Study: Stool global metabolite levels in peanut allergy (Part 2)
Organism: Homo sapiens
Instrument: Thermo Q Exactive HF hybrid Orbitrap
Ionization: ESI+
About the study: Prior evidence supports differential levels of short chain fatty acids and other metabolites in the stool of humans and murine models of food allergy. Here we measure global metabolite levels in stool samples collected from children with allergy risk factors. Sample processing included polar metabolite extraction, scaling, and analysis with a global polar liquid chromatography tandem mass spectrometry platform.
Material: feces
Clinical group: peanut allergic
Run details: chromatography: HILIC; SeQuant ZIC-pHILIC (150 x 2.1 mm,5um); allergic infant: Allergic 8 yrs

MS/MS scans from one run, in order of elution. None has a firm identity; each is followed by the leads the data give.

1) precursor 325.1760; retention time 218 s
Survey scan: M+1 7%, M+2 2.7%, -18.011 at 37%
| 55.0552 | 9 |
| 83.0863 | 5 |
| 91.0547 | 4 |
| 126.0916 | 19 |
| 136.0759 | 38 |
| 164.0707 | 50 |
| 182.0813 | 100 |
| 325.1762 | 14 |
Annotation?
Best ion formula, uncertain: C16H25N2O5+. This ion alone may not settle the call.
Annotated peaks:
55.0552 = C4H7+
83.0863 = C6H11+
91.0547 = C7H7+
126.0916 = C7H12NO+
136.0759 = C8H10NO+
164.0707 = C9H10NO2+
182.0813 = C9H12NO3+
325.1762 = C16H25N2O5+ (precursor)

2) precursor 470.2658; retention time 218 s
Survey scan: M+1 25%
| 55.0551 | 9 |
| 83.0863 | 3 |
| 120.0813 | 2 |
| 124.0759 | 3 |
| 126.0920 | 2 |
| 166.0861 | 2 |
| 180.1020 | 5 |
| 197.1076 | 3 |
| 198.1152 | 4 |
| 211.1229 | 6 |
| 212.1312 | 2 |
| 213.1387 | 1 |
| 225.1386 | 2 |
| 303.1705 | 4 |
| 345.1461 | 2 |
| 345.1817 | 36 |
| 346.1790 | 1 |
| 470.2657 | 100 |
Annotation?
Low-mass fragments fit 126.0920 C7H12NO+, 124.0759 C7H10NO+, 120.0813 C8H10N+, 83.0863 C6H11+. Ranked ion formulas (unconfirmed): C26H36N3O5+ (score 0.41, explains 89%). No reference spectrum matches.

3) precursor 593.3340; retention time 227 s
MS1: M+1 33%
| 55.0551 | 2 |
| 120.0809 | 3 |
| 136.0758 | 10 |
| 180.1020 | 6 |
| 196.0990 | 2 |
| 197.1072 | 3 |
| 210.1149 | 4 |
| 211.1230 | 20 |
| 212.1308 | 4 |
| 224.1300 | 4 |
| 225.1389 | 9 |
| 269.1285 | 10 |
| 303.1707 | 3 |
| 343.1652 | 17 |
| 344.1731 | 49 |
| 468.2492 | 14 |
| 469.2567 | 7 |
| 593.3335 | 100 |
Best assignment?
Ion C33H45N4O6+, likely [M+H]+ of C33H44N4O6; structure open. Class: Tetrapyrroles and derivatives.
Annotated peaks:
55.0551 = C4H7+
120.0809 = C8H10N+
136.0758 = C8H10NO+
180.1020 = C10H14NO2+
197.1072 = C13H13N2+
211.1230 = C14H15N2+
225.1389 = C15H17N2+
269.1285 = C16H17N2O2+
303.1707 = C17H23N2O3+
343.1652 = C19H23N2O4+
344.1731 = C19H24N2O4+•
468.2492 = C26H34N3O5+
469.2567 = C26H35N3O5+•
593.3335 = C33H45N4O6+ (precursor)
Chance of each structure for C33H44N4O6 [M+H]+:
17% CCC1=C(C)C(CC2=NC(=Cc3[nH]c(CC4NC(=O)C(C)C4CC)c(C)c3CCC(=O)O)C(CCC(=O)O)=C2C)NC1=O (in silico)
83% not listed

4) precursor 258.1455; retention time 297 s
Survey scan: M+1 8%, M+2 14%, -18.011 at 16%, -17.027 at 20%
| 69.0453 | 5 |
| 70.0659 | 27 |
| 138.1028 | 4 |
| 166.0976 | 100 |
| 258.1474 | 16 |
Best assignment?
Ranked ion formulas (unconfirmed): C11H20N3O4+ (score 0.82, explains 88%). The first would be C11H19N3O4 as [M+H]+. Under C11H20N3O4+: peaks explained: 166.0976 C8H12N3O+, 138.1028 C7H12N3+, 70.0659 C4H8N+, 69.0453 C3H5N2+. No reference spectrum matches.

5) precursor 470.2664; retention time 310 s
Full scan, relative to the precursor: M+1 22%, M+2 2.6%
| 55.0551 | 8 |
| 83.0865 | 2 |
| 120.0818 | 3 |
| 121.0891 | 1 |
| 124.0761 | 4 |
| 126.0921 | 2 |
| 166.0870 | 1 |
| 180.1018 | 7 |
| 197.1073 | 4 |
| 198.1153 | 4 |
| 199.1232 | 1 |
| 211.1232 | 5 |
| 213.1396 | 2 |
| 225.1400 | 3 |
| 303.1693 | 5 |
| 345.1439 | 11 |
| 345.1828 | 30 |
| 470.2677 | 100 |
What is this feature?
Low-mass fragments fit 126.0921 C7H12NO+, 124.0761 C7H10NO+, 55.0551 C4H7+. No confident formula. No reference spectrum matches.

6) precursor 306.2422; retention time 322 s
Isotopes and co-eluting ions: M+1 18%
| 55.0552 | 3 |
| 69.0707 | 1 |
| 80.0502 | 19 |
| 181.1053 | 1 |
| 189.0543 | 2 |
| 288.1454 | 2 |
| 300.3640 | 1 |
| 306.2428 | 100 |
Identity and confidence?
Ranked ion formulas (unconfirmed): C19H32NO2+ (score 0.57, explains 47%). The first would be C19H31NO2 as [M+H]+. Under C19H32NO2+: main product ions: 80.0502 C5H6N+, 69.0707 C5H9+, 55.0552 C4H7+. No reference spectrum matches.

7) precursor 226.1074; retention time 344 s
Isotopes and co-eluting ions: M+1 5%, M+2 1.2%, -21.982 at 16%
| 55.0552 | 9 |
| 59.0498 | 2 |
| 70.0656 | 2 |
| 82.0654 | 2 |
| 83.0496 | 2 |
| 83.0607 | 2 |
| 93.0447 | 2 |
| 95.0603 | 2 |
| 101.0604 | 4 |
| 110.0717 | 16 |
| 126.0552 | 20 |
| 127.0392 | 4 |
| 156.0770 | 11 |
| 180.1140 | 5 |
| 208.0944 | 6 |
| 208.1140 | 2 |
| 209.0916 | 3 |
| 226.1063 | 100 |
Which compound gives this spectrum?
Best ion formula, uncertain: C11H16NO4+. A better scan would help confirm this.

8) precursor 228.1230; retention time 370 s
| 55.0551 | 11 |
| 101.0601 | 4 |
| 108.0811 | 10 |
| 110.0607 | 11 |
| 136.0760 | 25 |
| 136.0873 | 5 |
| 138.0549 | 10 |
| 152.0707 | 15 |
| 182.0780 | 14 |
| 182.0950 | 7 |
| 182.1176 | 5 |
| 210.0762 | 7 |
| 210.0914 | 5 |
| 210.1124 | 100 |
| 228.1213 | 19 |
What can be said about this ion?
Ion C11H18NO4+, likely [M+H]+ of C11H17NO4; structure open. The spectrum may be mixed.
Annotated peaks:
55.0551 = C4H7+
101.0601 = C5H9O2+
108.0811 = C7H10N+
110.0607 = C6H8NO+
136.0760 = C8H10NO+ loss of C3H8O3
138.0549 = C7H8NO2+ loss of C4H10O2
152.0707 = C8H10NO2+ loss of C3H8O2
182.1176 = C10H16NO2+ loss of CH2O2
210.1124 = C11H16NO3+ loss of H2O
228.1213 = C11H18NO4+ (precursor)

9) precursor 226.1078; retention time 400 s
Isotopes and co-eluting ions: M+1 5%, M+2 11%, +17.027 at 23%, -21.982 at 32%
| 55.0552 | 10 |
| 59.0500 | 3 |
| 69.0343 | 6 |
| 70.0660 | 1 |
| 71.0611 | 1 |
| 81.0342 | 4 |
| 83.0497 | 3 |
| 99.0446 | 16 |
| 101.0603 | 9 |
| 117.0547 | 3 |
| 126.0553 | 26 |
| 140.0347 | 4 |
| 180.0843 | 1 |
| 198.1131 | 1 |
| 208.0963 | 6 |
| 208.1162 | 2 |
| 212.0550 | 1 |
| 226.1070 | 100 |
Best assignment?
Best ion formula, uncertain: C11H16NO4+.
Annotated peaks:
55.0552 = C4H7+
59.0500 = C3H7O+
69.0343 = C4H5O+
81.0342 = C5H5O+
83.0497 = C5H7O+
99.0446 = C5H7O2+
101.0603 = C5H9O2+
117.0547 = C5H9O3+
126.0553 = C6H8NO2+
140.0347 = C6H6NO3+ loss of C5H10O
208.0963 = C11H14NO3+ loss of H2O
226.1070 = C11H16NO4+ (precursor)
Chance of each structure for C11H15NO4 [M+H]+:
21% Cc1cn(C2CCC(CO)O2)c(=O)cc1O
10% Cc1c(O)c(=O)ccn1C1CCC(CO)O1
9% 5-(3-hydroxy-2-methyl-4-oxo-1-pyridinyl)pentanoic acid, Cc1c(O)c(=O)ccn1CCCCC(=O)O
60% not listed

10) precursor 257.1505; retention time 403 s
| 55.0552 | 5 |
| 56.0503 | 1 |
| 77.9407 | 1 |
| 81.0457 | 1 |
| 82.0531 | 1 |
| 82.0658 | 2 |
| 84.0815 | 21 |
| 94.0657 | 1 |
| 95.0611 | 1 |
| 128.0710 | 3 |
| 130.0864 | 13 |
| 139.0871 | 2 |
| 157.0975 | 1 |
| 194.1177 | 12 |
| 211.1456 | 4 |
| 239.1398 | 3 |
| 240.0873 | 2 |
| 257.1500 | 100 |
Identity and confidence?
Ion C12H21N2O4+, likely [M+H]+ of C12H20N2O4; structure open. Class: Carboxylic acids and derivatives. The spectrum may be mixed.
Annotated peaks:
55.0552 = C4H7+
56.0503 = C3H6N+
81.0457 = C4H5N2+
82.0658 = C5H8N+
84.0815 = C5H10N+
94.0657 = C6H8N+
95.0611 = C5H7N2+
128.0710 = C6H10NO2+
130.0864 = C6H12NO2+
139.0871 = C7H11N2O+
157.0975 = C7H13N2O2+
194.1177 = C11H16NO2+ loss of CH5NO2
239.1398 = C12H19N2O3+ loss of H2O
257.1500 = C12H21N2O4+ (precursor)

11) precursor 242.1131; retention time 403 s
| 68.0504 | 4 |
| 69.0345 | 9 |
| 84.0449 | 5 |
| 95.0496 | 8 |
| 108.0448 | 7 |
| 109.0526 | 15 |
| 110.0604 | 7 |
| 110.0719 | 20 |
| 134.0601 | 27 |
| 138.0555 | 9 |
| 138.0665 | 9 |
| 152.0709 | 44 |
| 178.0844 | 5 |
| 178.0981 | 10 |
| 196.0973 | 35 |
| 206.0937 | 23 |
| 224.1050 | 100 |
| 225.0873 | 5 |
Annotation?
Low-mass fragments fit 152.0709 C8H10NO2+, 138.0665 C6H8N3O+, 138.0555 C7H8NO2+, 110.0604 C6H8NO+, 108.0448 C6H6NO+, 95.0496 C6H7O+. No confident formula. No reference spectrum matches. The spectrum may be mixed.

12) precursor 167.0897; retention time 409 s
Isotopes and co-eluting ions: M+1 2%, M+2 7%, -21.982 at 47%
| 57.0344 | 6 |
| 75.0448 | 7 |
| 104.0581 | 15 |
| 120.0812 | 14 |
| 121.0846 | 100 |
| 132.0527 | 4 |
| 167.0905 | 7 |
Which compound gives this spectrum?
Ion formula C9H12NO2+; adduct and structure open. What was isolated is the M+1 isotope of that ion.

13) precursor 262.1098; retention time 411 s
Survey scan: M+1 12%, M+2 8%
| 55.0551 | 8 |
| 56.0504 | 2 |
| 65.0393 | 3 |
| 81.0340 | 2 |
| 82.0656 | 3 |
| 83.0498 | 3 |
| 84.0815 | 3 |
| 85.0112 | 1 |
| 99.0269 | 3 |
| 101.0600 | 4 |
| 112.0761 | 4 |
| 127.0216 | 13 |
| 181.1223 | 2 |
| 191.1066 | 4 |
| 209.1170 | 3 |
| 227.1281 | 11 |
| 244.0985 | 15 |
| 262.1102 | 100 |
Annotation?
Neutral losses: H2O to 244.0985. Low-mass fragments fit 112.0761 C6H10NO+, 101.0600 C5H9O2+, 84.0815 C5H10N+, 83.0498 C5H7O+, 82.0656 C5H8N+, 81.0340 C5H5O+, 65.0393 C5H5+. Commonly read as 84.0815 (lysine or pipecolate immonium), though other structures fit. No confident formula. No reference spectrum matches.

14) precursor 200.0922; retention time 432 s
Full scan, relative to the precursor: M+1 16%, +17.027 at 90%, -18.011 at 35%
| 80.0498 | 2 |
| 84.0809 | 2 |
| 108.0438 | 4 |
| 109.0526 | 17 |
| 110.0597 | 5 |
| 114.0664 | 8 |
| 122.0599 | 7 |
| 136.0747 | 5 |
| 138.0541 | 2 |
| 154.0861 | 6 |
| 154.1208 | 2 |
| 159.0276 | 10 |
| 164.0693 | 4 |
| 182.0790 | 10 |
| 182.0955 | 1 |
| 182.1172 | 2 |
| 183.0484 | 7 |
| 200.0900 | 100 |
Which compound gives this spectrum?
Neutral losses: CH2O2 to 154.0861. Low-mass fragments fit 84.0809 C5H10N+, 80.0498 C5H6N+. No confident formula. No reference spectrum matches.

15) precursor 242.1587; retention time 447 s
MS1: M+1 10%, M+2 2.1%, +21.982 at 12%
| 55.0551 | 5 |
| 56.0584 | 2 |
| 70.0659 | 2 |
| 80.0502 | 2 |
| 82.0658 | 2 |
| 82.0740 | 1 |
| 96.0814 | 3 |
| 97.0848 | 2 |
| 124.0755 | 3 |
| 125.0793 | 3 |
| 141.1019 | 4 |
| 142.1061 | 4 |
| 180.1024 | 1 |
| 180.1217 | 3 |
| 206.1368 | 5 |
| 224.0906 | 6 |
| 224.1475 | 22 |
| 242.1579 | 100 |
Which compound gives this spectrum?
Neutral losses: H2O to 224.1475, 2 H2O to 206.1368. Low-mass fragments fit 96.0814 C6H10N+, 82.0658 C5H8N+, 80.0502 C5H6N+, 70.0659 C4H8N+, 55.0551 C4H7+. Ranked ion formulas (unconfirmed): C13H24NOS+ (score 0.13, explains 45%). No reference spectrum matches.

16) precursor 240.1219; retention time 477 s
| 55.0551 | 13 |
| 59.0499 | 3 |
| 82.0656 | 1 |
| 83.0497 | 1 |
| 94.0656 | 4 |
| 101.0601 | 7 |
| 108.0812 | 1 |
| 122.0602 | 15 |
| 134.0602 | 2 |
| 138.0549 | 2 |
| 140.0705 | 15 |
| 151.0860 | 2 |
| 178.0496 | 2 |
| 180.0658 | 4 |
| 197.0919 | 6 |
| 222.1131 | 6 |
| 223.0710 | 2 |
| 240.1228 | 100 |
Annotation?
Low-mass fragments fit 122.0602 C7H8NO+, 108.0812 C7H10N+, 101.0601 C5H9O2+, 94.0656 C6H8N+, 83.0497 C5H7O+, 82.0656 C5H8N+, 59.0499 C3H7O+, 55.0551 C4H7+. No confident formula. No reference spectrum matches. The spectrum may be mixed.

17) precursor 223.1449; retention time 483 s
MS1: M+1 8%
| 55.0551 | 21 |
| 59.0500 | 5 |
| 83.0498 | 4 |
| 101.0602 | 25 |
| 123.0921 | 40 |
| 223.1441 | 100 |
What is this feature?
Best ion formula, uncertain: C12H19N2O2+.
Annotated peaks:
55.0551 = C4H7+
59.0500 = C3H7O+
83.0498 = C5H7O+
101.0602 = C5H9O2+
123.0921 = C7H11N2+
223.1441 = C12H19N2O2+ (precursor)

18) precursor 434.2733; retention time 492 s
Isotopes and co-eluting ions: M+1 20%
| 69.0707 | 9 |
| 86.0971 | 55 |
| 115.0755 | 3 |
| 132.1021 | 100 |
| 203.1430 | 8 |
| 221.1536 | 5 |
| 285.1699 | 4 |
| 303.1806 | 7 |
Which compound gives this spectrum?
Low-mass fragments fit 132.1021 C6H14NO2+, 86.0971 C5H12N+, 69.0707 C5H9+. Commonly read as 86.0971 (leucine or isoleucine immonium), though other structures fit. Ranked ion formulas (unconfirmed): C21H40NO8+ (score 0.24, explains 95%). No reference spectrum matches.

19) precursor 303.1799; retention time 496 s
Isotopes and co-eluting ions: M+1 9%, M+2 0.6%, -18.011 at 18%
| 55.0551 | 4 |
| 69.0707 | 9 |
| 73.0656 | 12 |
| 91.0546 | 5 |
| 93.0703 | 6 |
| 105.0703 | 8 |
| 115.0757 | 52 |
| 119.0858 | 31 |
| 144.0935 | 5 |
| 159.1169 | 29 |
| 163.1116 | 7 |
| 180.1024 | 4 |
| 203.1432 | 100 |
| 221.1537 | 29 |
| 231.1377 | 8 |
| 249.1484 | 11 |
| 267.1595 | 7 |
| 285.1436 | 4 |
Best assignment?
Ion C15H27O6+, likely [M+H]+ of C15H26O6; structure open.
Annotated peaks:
69.0707 = C5H9+
73.0656 = C4H9O+
91.0546 = C7H7+
93.0703 = C7H9+
105.0703 = C8H9+
115.0757 = C6H11O2+
119.0858 = C9H11+
159.1169 = C12H15+
163.1116 = C11H15O+
203.1432 = C14H19O+
221.1537 = C14H21O2+ loss of CH6O4
231.1377 = C15H19O2+ loss of H8O4
249.1484 = C15H21O3+ loss of 3 H2O
267.1595 = C15H23O4+ loss of 2 H2O

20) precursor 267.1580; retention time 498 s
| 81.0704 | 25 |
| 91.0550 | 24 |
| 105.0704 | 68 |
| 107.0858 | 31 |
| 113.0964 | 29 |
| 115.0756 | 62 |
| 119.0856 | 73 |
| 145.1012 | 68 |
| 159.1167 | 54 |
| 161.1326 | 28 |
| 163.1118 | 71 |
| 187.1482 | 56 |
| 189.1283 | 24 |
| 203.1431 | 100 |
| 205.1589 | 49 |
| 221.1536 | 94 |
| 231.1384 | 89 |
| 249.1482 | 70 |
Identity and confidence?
Neutral losses: H2O to 249.1482, CH2O2 to 221.1536, CH2O2 + H2O to 203.1431. Low-mass fragments fit 161.1326 C12H17+, 159.1167 C12H15+, 145.1012 C11H13+, 119.0856 C9H11+, 115.0756 C6H11O2+, 113.0964 C7H13O+, 107.0858 C8H11+, 105.0704 C8H9+, 91.0550 C7H7+, 81.0704 C6H9+. Commonly read as 91.0550 (benzyl or tropylium), though other structures fit. No confident formula. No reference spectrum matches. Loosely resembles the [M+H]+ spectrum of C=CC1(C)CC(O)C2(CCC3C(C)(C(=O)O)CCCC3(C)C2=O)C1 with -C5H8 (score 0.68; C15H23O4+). The spectrum may be mixed.

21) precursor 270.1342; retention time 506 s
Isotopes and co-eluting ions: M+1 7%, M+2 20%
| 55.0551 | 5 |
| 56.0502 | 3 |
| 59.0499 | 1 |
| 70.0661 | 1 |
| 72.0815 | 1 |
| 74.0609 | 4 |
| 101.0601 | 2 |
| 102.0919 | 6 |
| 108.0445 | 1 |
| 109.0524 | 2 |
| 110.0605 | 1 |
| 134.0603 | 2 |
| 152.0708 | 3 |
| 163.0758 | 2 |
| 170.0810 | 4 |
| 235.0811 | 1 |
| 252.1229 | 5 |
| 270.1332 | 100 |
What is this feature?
Neutral losses: H2O to 252.1229. Low-mass fragments fit 152.0708 C8H10NO2+, 110.0605 C6H8NO+, 108.0445 C6H6NO+, 102.0919 C5H12NO+, 101.0601 C5H9O2+, 74.0609 C3H8NO+, 72.0815 C4H10N+, 59.0499 C3H7O+, 56.0502 C3H6N+. No confident formula. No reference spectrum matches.

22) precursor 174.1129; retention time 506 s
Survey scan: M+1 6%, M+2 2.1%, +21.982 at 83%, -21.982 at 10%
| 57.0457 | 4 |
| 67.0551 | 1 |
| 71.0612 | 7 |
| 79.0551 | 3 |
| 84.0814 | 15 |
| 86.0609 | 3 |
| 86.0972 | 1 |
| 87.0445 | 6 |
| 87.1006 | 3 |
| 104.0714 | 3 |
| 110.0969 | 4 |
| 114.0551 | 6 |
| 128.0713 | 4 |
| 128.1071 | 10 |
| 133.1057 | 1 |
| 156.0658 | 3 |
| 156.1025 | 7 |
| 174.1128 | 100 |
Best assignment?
Ion C8H16NO3+, likely [M+H]+ of C8H15NO3; structure open.
Annotated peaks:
67.0551 = C5H7+
79.0551 = C6H7+ loss of C2H9NO3
84.0814 = C5H10N+ loss of C3H6O3
86.0609 = C4H8NO+ loss of C4H8O2
86.0972 = C5H12N+ loss of C3H4O3
87.0445 = C4H7O2+ loss of C4H9NO
104.0714 = C4H10NO2+ loss of C4H6O
110.0969 = C7H12N+ loss of CH2O2 + H2O
114.0551 = C5H8NO2+ loss of C3H8O
128.0713 = C6H10NO2+ loss of C2H6O
128.1071 = C7H14NO+ loss of CH2O2
156.1025 = C8H14NO2+ loss of H2O
174.1128 = C8H16NO3+ (precursor)

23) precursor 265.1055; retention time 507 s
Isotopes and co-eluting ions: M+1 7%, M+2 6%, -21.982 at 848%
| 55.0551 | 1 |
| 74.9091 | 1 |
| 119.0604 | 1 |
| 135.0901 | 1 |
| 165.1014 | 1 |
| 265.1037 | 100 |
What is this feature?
Ion formula C12H18NaO5+; adduct and structure open. This ion alone may not settle the call.

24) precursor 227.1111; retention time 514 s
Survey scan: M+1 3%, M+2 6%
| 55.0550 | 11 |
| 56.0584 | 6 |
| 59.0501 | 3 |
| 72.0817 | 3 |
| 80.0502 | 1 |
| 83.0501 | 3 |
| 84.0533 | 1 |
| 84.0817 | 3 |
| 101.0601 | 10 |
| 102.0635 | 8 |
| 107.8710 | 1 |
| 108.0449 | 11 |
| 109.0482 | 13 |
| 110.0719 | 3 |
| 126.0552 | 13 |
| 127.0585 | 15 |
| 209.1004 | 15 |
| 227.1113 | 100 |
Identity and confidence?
Ion C11H16NO4+, likely [M+H]+ of C11H15NO4; structure open. What was isolated is the M+1 isotope of that ion.

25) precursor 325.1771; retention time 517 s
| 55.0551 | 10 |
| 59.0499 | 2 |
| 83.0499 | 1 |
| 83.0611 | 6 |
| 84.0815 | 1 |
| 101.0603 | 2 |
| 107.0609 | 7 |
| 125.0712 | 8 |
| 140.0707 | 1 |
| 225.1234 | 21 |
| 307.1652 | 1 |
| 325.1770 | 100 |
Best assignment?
Ranked ion formulas (unconfirmed): C16H25N2O5+ (score 0.76, explains 97%). The first would be C16H24N2O5 as [M+H]+. Under C16H25N2O5+: peaks explained: 307.1652 C16H23N2O4+, 225.1234 C11H17N2O3+, 140.0707 C7H10NO2+, 125.0712 C6H9N2O+, 107.0609 C6H7N2+, 101.0603 C5H9O2+, 84.0815 C5H10N+, 83.0611 C4H7N2+, 83.0499 C5H7O+, 59.0499 C3H7O+, 55.0551 C4H7+. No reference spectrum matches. The spectrum may be mixed.
